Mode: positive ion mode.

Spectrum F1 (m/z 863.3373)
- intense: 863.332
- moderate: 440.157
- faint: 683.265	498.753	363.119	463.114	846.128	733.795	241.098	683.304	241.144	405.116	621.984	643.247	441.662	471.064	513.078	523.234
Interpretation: Ion formula probably C33H60NaO24+. This ion alone may not settle the call. Eluted at 2.2 min.

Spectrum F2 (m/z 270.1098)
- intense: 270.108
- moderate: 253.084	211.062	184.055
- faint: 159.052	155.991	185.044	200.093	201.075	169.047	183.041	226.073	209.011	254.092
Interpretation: Ion C12H12N7O+, likely [M+H]+ of C12H11N7O; structure open. Eluted at 2.5 min.
Assigned peaks: 270.108: C12H12N7O+ precursor; 253.084: C12H9N6O+ loss of NH3; 226.073: C11H8N5O+ loss of CH4N2; 211.062: C11H7N4O+ loss of CH5N3; 201.075: C8H7N7+•; 200.093: C10H10N5+ loss of C2H2N2O
Ranked candidates for C12H11N7O [M+H]+: 0.36 4-(2,4,7-triaminopteridin-6-yl)phenol, Nc1nc(N)c2nc(-c3ccc(O)cc3)c(N)nc2n1; 0.07 Nc1nc(N)c2nc(-c3cccc(O)c3)c(N)nc2n1 (in silico); 0.57 other

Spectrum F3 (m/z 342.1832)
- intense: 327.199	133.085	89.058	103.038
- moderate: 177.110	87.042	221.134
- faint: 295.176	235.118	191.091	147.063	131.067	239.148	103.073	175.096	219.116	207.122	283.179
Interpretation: Reads as magnesium adduct ion (MgC18H28N3S+). Eluted at 2.6 min.

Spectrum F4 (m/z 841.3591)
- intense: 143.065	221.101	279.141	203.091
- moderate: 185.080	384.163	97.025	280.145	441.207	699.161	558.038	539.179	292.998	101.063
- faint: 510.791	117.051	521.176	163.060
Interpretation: Ion formula probably C33H61O24+. This scan alone may not settle the call. Eluted at 2.2 min.

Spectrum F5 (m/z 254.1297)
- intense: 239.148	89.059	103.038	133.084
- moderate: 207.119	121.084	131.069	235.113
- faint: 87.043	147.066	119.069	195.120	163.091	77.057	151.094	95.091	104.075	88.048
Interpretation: Not annotated. Eluted at 2.3 min.

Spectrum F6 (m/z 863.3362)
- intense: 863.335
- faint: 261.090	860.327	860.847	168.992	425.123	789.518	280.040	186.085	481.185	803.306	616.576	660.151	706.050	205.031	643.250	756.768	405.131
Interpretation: Ion formula probably C33H60NaO24+. This ion alone may not settle the call. Eluted at 2.2 min.

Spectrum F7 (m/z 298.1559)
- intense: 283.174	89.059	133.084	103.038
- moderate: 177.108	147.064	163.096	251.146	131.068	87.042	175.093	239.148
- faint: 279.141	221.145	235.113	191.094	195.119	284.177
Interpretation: Low-mass fragments fit 89.059 C4H9O2+. Often a marker: 89.059 (polyethylene glycol unit); isomers are possible. Eluted at 2.4 min.

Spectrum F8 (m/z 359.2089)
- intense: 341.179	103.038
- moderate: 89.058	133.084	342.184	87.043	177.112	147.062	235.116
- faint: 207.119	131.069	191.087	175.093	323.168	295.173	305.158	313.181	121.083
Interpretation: Reads as magnesium adduct ion (MgC17H35O4S+). Eluted at 2.6 min.

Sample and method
Organism or sample type: Homo sapiens
MS platform: maXis impact HD
Preparation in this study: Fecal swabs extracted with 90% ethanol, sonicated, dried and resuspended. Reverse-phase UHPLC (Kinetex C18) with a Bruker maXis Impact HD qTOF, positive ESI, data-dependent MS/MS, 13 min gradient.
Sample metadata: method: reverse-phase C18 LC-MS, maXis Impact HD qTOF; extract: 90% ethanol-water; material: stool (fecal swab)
Study: American Gut Phase 1 - Metabolomics
Tags: human, stool, fecal, metabolome
Repository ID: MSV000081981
